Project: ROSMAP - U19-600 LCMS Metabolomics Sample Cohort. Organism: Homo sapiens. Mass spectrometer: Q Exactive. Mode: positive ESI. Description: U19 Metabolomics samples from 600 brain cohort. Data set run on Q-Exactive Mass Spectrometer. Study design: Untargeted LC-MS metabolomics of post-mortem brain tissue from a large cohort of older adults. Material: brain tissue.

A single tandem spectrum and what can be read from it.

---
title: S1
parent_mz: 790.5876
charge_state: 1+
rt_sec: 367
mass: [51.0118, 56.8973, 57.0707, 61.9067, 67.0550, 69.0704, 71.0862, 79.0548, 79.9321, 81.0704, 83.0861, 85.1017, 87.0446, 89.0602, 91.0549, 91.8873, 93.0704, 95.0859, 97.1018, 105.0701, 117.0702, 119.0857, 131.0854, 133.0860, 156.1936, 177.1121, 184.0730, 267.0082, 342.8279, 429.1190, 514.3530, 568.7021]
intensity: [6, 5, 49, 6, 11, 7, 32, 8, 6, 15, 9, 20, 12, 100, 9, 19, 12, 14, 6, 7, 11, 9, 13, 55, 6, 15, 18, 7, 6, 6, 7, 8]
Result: Ion formula probably C39H84NO14+. This scan alone may not settle the call. (p = 0.73).
Structure candidates for C39H80O14 [M+NH4]+, most likely first: CCCCCCCCCCCCCOCCOCCOCCOCCOCCOCCOCCOCCOCCOCCOCCOCCOCCO (24%) | other (76%)
Peak formulas, by exact mass: 184.0730 = C9H12O4+• | 177.1121 = C8H17O4+ | 133.0860 = C6H13O3+ | 131.0854 = C10H11+ | 119.0857 = C9H11+ | 117.0702 = C9H9+ | 105.0701 = C8H9+ | 97.1018 = C7H13+ | 95.0859 = C7H11+ | 93.0704 = C7H9+ | 91.0549 = C7H7+ | 89.0602 = C4H9O2+ | 87.0446 = C4H7O2+ | 85.1017 = C6H13+ | 83.0861 = C6H11+ | 81.0704 = C6H9+ | 79.0548 = C6H7+ | 71.0862 = C5H11+ | 69.0704 = C5H9+ | 67.0550 = C5H7+ | 57.0707 = C4H9+
